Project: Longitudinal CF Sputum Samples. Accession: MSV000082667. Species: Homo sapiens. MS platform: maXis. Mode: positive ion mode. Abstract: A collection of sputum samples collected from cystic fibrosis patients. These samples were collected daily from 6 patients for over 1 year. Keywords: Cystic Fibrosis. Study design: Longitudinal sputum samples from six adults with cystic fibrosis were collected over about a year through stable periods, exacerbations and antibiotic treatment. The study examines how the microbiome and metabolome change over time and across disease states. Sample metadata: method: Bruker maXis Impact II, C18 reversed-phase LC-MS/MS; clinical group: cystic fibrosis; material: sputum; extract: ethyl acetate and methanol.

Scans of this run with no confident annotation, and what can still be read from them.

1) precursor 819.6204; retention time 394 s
strong (>30%): 520.3387 [C26H51NO7P+] 521.3405
medium (5-30%): 104.1078 184.0721 [C5H15NO4P+] 502.3223 522.3452
Annotation?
Tentatively the lipid PC 36:2;O (C44H84NO9P, [M+NH4]+).

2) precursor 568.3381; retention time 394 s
strong (>30%): 184.0733 [C5H15NO4P+] 507.2492
medium (5-30%): 104.1062 [C5H14NO+] 185.0765 282.2793 [C18H36NO+] 508.2529 568.3313
weak (<5%): 124.9969 146.9815 550.3248
Best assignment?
Tentatively the lipid LPC 22:6 (C30H50NO7P, [M+H]+). A better scan would help confirm this.

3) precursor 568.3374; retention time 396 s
strong (>30%): 184.0731 [C5H15NO4P+] 507.2528
medium (5-30%): 104.1071 [C5H14NO+] 109.0604 146.9849 361.2786 387.2953 508.2481 509.2585 550.3336
Which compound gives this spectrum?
Tentatively the lipid LPC 22:6 (C30H50NO7P, [M+H]+).

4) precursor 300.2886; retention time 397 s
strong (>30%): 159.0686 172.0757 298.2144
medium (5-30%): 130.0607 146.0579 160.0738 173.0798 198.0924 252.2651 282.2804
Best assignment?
Composition C18H38NO2+; not identified further. A better scan would help confirm this. Some main peaks are unassigned, so the spectrum may be mixed.

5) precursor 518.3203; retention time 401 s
strong (>30%): 146.9826 184.0719 313.2729 [C19H37O3+] 459.2478 [C21H41NaO7P+ loss of C3H9N]
medium (5-30%): 86.0962 [C5H12N+] 257.2498 275.2614 314.2760 460.2504 518.3239 [C24H50NNaO7P+ (precursor)]
What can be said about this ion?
Tentatively the lipid LPC 16:0 (C24H50NO7P, [M+Na]+).

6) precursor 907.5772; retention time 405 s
strong (>30%): 313.2739 [C19H37O3+] 454.2892
medium (5-30%): 339.2870 [C21H39O3+] 436.2791 [C21H43NO6P+] 455.2940 459.2457 496.3427 497.3370 518.3212 519.3212 [C23H53O8P2+]
Best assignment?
Tentative composition C42H89N2O14P2+.

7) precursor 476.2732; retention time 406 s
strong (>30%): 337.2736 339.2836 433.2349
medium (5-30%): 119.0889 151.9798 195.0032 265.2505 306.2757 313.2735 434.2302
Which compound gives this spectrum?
Composition C21H44NNaO7P+; not identified further.

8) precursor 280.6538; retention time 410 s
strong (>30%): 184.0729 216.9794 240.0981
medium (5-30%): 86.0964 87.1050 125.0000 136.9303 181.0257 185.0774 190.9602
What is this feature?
No formula scored well. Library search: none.

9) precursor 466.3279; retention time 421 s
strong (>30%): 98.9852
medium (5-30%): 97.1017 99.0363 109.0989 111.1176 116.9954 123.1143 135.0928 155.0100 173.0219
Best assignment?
Tentative composition C23H49NO6P+.

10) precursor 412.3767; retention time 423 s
strong (>30%): 255.2316 [C16H31O2+] 312.2883 [C19H38NO2+]
medium (5-30%): 102.0925 256.2325 272.2566 [C16H34NO2+] 273.2553 313.2908 412.3768 [C25H50NO3+ (precursor)]
weak (<5%): 140.0655 320.2601
What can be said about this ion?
Tentative composition C25H50NO3+. A better scan would help confirm this.

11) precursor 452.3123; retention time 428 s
strong (>30%): 280.2986 [C19H38N+]
medium (5-30%): 155.0088 281.3040 298.3092 [C19H40NO+] 378.2731
weak (<5%): 434.3034 [C22H45NO5P+ loss of H2O] 452.3093 [C22H47NO6P+ (precursor)]
Best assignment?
Tentatively the lipid LPE O-17:1 (C22H46NO6P, [M+H]+).

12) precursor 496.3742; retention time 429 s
strong (>30%): 104.1070 [C5H14NO+] 184.0724 [C5H15NO4P+] 496.3749 [C25H55NO6P+ (precursor)]
medium (5-30%): 86.0945 105.1110 124.9995 [C2H6O4P+] 353.3010 393.2927 452.3627 453.3657
Identity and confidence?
Tentatively the lipid LPC O-17:0 (C25H54NO6P, [M+H]+).

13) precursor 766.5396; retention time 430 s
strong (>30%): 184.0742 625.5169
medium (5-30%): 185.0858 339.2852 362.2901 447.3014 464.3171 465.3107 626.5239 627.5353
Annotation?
Tentative composition C43H77NO8P+.

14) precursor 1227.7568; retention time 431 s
strong (>30%): 366.1376 [C14H24NO10+]
medium (5-30%): 184.0737 204.0883 367.1419 508.3843 [C26H54NO8+] 520.5054 682.5575
weak (<5%): 528.1911 690.2414 725.5626
Identity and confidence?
C60H111N2O23+; most likely C60H110N2O23 as [M+H]+. No structure assigned. Likely class: Sphingolipids.
Possible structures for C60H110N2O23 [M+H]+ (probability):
- 0.10 Gb4Cer d18:1/16:0, CCCCCCCCCCCCCC=CC(O)C(COC1OC(CO)C(OC2OC(CO)C(OC3OC(CO)C(O)C(OC4OC(CO)C(O)C(O)C4NC(C)=O)C3O)C(O)C2O)C(O)C1O)NC(=O)CCCCCCCCCCCCCCC
- 0.09 GA1 d18:1/16:0, CCCCCCCCCCCCCC=CC(O)C(COC1OC(CO)C(OC2OC(CO)C(OC3OC(CO)C(O)C(OC4OC(CO)C(O)C(O)C4O)C3NC(C)=O)C(O)C2O)C(O)C1O)NC(=O)CCCCCCCCCCCCCCC
- 0.06 GA1 d18:0/28:5, CCCCCCC=CCCCCCCCC(=O)NC(COC1OC(CO)C(OC2OC(CO)C(OC3OC(CO)C(O)C(OC4OC(CO)C(O)C(O)C4O)C3NC(C)=O)C(O)C2O)C(O)C1O)C(O)CCCCCCCCCCCCCCC
- 0.06 GA1 d20:0/14:1, CCCCC=CCCCCCCCC(=O)NC(COC1OC(CO)C(OC2OC(CO)C(OC3OC(CO)C(O)C(OC4OC(CO)C(O)C(O)C4O)C3NC(C)=O)C(O)C2O)C(O)C1O)C(O)CCCCCCCCCCCCCCCCC
- 0.05 GA1 d18:0/32:6, CCCCCCCCCC=CCCCCC(=O)NC(COC1OC(CO)C(OC2OC(CO)C(OC3OC(CO)C(O)C(OC4OC(CO)C(O)C(O)C4O)C3NC(C)=O)C(O)C2O)C(O)C1O)C(O)CCCCCCCCCCCCCCC
- 0.64 not listed

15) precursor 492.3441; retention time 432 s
strong (>30%): 104.1060 [C5H14NO+] 125.0000 [C2H6O4P+] 184.0737 [C5H15NO4P+] 240.1003 353.3067
medium (5-30%): 86.0955 [C5H12N+] 95.0843 [C7H11+] 109.0984 135.1215 155.0126
Which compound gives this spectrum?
Tentatively the lipid LPC O-17:2 (C25H50NO6P, [M+H]+).

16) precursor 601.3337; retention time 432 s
strong (>30%): 341.3033 [C21H41O3+]
medium (5-30%): 82.0756 83.0751 104.1066 184.0753 281.1342 292.3009 339.2944 342.3112 582.8583
Best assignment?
Tentatively the lipid LPI 18:0 (C27H53O12P, [M+H]+). A better scan would help confirm this.

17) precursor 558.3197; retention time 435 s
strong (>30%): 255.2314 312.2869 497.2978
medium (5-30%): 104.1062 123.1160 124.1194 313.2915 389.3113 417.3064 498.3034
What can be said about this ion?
Composition C28H49NO8P+; not identified further. A better scan would help confirm this.

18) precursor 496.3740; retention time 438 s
strong (>30%): 104.1068 [C5H14NO+] 184.0734 [C5H15NO4P+]
medium (5-30%): 86.0992 125.0006 185.0771 240.0979 [C8H19NO5P+] 353.3086 393.2928 494.3594 496.3731 [C25H55NO6P+ (precursor)]
Identity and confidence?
Probably LPC O-17:0, C25H54NO6P, as [M+H]+.

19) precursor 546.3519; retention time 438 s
strong (>30%): 146.9823 [C2H5NaO4P+] 341.3034 [C21H41O3+]
medium (5-30%): 86.0980 120.0984 123.0782 [C6H12NaO+] 184.0720 208.0012 342.3087 487.2845 546.3440
What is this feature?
Tentatively the lipid LPC 18:0 or its isomer PC O-18:0 (C26H54NO7P, [M+Na]+).

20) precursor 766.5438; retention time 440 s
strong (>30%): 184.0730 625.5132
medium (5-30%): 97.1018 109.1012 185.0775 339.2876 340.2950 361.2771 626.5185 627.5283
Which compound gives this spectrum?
Fragments with one fitting formula: 109.1012 C8H13+, 97.1018 C7H13+. No formula scored well. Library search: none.

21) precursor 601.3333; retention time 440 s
strong (>30%): 341.3035 [C21H41O3+]
medium (5-30%): 155.0108 [C3H8O5P+] 342.3076
weak (<5%): 98.9855 261.0342
Identity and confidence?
Tentatively the lipid LPI 18:0 (C27H53O12P, [M+H]+).

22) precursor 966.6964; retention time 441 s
strong (>30%): 341.3061 482.3223 [C23H49NO7P+]
medium (5-30%): 184.0723 [C5H15NO4P+] 342.3113 464.3122 483.3294 [C27H47O7+] 484.3357 623.3103 835.6005 966.7034 [C51H101NO13P+ (precursor)]
Which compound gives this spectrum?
Tentative composition C51H101NO13P+. A better scan would help confirm this.

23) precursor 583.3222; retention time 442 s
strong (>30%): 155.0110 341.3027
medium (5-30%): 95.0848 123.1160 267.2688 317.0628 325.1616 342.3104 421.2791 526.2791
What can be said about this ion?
Tentative composition C27H52O11P+.

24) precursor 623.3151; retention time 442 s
strong (>30%): 265.0059 283.0200 341.3059 [C21H41O3+] 443.2516 [C21H41NaO6P+] 623.3133 [C27H53NaO12P+ (precursor)]
medium (5-30%): 195.0002 342.3065 357.0610 459.2175 461.2607 [C21H43NaO7P+]
What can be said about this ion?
Tentatively the lipid LPI 18:0 (C27H53O12P, [M+Na]+).

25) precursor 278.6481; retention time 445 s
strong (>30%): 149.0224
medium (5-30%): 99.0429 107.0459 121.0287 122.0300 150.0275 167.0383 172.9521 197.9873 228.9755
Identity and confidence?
Likely inorganic or metal-containing ion. A better scan would help confirm this.

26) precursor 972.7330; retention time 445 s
strong (>30%): 264.2657 400.3433 [C23H46NO4+] 524.3726 546.3488 [C24H52NO12+] 630.6157 [C42H80NO2+] 631.6207
medium (5-30%): 547.3581 612.6057 [C42H78NO+] 954.7299 955.7252 [C54H101NO12+•]
What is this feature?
Probably Hex2Cer 42:2;O2, C54H101NO13, as [M+H]+.

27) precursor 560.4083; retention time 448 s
strong (>30%): 104.1068 [C5H14NO+] 184.0731 [C5H15NO4P+] 560.4049 [C30H59NO6P+ (precursor)]
medium (5-30%): 98.9884 104.1306 125.0023 129.1074 154.9715 185.0745 461.2726
Best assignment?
Composition C30H59NO6P+; not identified further. A better scan would help confirm this.

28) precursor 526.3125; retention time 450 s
strong (>30%): 184.0725 [C5H15NO4P+] 341.3036 [C21H41O3+]
medium (5-30%): 98.9841 [H4O4P+] 104.1065 [C5H14NO+] 124.9993 [C2H6O4P+] 155.0101 [C3H8O5P+] 173.0197 [C3H10O6P+] 185.0756 342.3072 354.2991 [C21H40NO3+]
What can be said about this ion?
Tentatively the lipid LPS 18:0 (C24H48NO9P, [M+H]+).

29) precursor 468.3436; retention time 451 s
strong (>30%): 98.9837 [H4O4P+] 294.3135 [C20H40N+] 295.3186
medium (5-30%): 85.0298 124.0149 [C2H7NO3P+] 142.0268 [C2H9NO4P+] 155.0091 [C3H8O5P+] 173.0214 [C3H10O6P+] 312.3339 425.2965
Which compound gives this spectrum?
Tentatively the lipid LPE O-18:0 (C23H50NO6P, [M+H]+). A better scan would help confirm this.

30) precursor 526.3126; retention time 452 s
strong (>30%): 184.0728 [C5H15NO4P+] 341.3035 [C21H41O3+]
medium (5-30%): 104.1072 [C5H14NO+] 124.9998 [C2H6O4P+] 155.0121 173.0222 185.0759 342.3081 354.2988 [C21H40NO3+]
weak (<5%): 421.2707 [C21H42O6P+]
Annotation?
Tentatively the lipid LPS 18:0 (C24H48NO9P, [M+H]+).
